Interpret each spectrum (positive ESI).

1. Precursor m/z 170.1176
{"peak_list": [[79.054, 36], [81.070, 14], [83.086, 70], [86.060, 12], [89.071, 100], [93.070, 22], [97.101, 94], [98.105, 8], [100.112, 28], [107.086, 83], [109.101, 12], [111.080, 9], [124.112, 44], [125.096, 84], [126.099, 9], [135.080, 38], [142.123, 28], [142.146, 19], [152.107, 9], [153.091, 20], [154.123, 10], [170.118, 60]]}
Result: Small ions: 124.112 C8H14N+, 109.101 C8H13+, 107.086 C8H11+, 100.112 C6H14N+, 97.101 C7H13+, 93.070 C7H9+, 86.060 C4H8NO+, 83.086 C6H11+, 81.070 C6H9+, 79.054 C6H7+. No formula scored well. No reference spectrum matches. RT 5.6 min.

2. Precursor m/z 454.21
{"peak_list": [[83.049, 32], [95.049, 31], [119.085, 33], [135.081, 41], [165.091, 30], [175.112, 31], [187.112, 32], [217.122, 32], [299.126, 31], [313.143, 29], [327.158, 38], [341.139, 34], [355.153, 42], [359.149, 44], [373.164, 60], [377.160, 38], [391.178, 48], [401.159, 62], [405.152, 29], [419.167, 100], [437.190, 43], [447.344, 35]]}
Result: Small ions: 119.085 C9H11+. No formula scored well. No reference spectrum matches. RT 6.0 min.

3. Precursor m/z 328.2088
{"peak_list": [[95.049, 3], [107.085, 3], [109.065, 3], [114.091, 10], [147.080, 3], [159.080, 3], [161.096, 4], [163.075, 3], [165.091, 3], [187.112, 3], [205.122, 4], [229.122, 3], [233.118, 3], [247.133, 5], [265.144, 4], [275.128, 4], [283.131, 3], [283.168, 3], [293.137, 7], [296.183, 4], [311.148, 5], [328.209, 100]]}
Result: Small ions: 107.085 C8H11+. No formula scored well. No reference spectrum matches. RT 5.6 min.

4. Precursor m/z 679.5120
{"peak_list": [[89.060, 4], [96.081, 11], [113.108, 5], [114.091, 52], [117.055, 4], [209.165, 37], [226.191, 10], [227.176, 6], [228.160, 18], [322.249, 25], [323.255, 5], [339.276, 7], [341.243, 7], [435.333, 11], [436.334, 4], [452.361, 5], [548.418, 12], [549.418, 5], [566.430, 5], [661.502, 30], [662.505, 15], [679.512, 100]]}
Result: Small ions: 117.055 C5H9O3+, 113.108 C6H13N2+, 96.081 C6H10N+, 89.060 C4H9O2+. No formula scored well. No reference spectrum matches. RT 5.2 min.

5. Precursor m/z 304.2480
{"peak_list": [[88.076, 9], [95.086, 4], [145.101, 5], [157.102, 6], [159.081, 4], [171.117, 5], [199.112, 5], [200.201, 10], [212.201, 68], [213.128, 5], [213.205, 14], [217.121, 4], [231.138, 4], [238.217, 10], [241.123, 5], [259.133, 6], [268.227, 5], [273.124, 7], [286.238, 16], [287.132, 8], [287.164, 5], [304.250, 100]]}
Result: Small ions: 95.086 C7H11+, 88.076 C4H10NO+. No formula scored well. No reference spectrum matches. RT 5.4 min.

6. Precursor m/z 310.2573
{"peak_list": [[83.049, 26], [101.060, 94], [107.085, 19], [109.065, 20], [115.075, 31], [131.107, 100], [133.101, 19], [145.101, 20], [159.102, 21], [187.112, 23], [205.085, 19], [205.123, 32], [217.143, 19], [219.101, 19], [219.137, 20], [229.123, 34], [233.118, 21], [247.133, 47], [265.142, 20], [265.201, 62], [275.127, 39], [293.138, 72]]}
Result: Small ions: 107.085 C8H11+. No formula scored well. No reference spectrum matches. RT 5.6 min.

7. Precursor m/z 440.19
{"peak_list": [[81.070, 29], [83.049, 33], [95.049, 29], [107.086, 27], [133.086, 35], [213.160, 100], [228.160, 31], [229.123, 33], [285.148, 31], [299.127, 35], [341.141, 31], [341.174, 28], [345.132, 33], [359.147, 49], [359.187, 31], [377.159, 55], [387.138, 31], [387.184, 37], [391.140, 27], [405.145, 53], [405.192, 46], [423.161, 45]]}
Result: Small ions: 107.086 C8H11+, 81.070 C6H9+. No formula scored well. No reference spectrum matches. RT 6.0 min.

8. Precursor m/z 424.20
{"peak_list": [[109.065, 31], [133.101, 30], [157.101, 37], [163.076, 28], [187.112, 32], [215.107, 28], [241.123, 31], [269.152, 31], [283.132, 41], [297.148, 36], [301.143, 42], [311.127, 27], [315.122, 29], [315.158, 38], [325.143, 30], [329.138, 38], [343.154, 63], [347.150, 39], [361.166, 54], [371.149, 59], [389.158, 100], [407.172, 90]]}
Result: Small ions: 157.101 C12H13+, 133.101 C10H13+. No formula scored well. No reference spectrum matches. RT 5.7 min.

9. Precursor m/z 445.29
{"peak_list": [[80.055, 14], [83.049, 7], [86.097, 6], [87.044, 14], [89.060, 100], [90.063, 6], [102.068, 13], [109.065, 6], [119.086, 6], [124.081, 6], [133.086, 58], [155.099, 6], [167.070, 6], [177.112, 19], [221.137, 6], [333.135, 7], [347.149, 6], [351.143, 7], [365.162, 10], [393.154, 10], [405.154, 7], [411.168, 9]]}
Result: Small ions: 119.086 C9H11+, 89.060 C4H9O2+, 87.044 C4H7O2+, 86.097 C5H12N+. Often a marker: 89.060 (polyethylene glycol unit); isomers are possible. No formula scored well. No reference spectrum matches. RT 5.3 min.

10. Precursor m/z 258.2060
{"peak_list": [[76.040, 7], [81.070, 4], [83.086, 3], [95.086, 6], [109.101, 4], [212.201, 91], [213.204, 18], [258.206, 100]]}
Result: Small ions: 95.086 C7H11+, 76.040 C2H6NO2+. No formula scored well. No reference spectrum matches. RT 5.7 min.

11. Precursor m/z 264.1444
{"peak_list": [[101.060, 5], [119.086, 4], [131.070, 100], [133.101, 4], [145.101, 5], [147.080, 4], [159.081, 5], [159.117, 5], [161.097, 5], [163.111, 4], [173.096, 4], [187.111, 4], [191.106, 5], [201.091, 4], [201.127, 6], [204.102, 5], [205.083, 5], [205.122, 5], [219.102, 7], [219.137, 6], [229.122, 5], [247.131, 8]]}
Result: No formula scored well. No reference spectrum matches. RT 5.0 min.

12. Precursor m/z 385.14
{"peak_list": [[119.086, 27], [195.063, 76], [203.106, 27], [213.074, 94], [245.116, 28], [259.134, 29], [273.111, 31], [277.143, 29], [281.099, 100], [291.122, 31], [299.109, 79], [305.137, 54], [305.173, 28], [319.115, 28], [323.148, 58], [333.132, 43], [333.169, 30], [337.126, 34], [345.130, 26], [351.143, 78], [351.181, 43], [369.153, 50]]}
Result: Small ions: 119.086 C9H11+. No formula scored well. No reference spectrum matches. RT 6.0 min.

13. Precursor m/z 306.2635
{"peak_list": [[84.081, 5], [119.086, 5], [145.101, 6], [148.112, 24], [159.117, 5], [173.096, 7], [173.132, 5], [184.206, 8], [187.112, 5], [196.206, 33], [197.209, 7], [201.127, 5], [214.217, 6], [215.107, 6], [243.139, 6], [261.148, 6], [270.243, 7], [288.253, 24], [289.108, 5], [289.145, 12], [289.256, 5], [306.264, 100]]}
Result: Small ions: 84.081 C5H10N+. No formula scored well. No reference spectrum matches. RT 5.6 min.

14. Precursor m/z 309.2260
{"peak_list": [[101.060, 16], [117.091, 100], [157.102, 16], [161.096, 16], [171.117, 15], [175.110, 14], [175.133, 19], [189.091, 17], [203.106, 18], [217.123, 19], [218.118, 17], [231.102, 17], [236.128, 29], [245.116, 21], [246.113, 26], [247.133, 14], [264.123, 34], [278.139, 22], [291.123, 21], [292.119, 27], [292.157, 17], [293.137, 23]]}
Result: No formula scored well. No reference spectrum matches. RT 5.2 min.

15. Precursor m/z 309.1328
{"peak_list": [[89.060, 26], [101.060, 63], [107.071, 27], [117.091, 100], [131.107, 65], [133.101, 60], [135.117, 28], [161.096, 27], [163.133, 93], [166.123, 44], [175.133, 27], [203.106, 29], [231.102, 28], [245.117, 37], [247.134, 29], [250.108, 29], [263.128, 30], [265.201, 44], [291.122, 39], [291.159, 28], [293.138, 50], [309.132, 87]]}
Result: Small ions: 163.133 C8H19O3+, 135.117 C10H15+, 133.101 C10H13+, 107.071 C4H11O3+, 89.060 C4H9O2+. Often a marker: 89.060 (polyethylene glycol unit); isomers are possible. No formula scored well. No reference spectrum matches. RT 5.6 min.

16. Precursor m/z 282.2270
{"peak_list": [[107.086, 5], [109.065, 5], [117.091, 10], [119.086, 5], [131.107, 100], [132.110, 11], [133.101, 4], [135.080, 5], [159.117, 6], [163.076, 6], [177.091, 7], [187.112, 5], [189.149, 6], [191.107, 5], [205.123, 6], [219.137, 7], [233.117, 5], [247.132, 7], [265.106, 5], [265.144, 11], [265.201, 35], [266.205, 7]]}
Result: No formula scored well. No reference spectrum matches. RT 5.6 min.

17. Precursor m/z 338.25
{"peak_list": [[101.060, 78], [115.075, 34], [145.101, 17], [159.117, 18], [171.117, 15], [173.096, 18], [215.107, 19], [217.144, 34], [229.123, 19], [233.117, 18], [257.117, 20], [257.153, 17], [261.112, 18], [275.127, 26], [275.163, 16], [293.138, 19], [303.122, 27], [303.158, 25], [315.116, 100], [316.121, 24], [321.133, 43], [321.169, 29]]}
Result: Small ions: 171.117 C13H15+, 159.117 C12H15+, 145.101 C11H13+. No formula scored well. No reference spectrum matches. RT 5.8 min.

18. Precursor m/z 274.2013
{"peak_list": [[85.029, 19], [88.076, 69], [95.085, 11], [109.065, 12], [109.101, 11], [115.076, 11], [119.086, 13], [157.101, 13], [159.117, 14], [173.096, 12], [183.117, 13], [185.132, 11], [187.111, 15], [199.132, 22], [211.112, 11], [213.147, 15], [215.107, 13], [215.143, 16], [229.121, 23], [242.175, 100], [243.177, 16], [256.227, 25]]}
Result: Small ions: 109.101 C8H13+, 95.085 C7H11+, 88.076 C4H10NO+, 85.029 C4H5O2+. No formula scored well. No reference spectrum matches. RT 5.3 min.

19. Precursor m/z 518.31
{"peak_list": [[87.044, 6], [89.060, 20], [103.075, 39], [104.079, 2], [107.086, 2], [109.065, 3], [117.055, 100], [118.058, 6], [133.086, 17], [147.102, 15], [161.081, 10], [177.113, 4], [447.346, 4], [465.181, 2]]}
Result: Small ions: 117.055 C5H9O3+, 89.060 C4H9O2+, 87.044 C4H7O2+. Often a marker: 89.060 (polyethylene glycol unit); isomers are possible. No formula scored well. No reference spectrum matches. RT 5.3 min.

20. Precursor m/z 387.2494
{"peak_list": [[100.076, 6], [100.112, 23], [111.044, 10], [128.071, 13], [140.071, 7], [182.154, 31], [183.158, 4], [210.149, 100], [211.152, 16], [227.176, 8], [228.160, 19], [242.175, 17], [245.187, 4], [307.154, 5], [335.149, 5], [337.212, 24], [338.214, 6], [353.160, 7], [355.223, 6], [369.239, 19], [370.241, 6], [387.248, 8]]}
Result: Small ions: 100.112 C6H14N+. No formula scored well. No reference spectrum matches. RT 5.4 min.

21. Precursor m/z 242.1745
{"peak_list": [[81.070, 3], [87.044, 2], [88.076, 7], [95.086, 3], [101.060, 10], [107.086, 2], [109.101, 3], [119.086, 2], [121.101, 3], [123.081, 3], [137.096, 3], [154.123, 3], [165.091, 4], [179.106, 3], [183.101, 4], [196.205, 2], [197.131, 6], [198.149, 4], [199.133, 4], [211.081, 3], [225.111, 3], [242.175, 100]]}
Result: Small ions: 121.101 C9H13+, 109.101 C8H13+, 107.086 C8H11+, 95.086 C7H11+, 88.076 C4H10NO+, 87.044 C4H7O2+, 81.070 C6H9+. No formula scored well. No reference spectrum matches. RT 5.5 min.

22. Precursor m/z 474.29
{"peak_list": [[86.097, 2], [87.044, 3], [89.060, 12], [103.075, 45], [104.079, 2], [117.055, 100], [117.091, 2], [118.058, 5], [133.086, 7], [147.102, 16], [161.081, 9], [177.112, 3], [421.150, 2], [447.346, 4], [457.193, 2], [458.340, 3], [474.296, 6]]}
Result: Small ions: 117.055 C5H9O3+, 89.060 C4H9O2+. No formula scored well. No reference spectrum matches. RT 5.2 min.

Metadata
Source given for the study: environmental samples
Acquired on: Q Exactive
Preparation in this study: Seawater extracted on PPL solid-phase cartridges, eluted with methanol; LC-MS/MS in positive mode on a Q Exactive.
Extract: PPL solid-phase extraction
Material: seawater dissolved organic matter
Method: positive mode
Study: Marine DOM Hawaii K-Bay Survey
Tags: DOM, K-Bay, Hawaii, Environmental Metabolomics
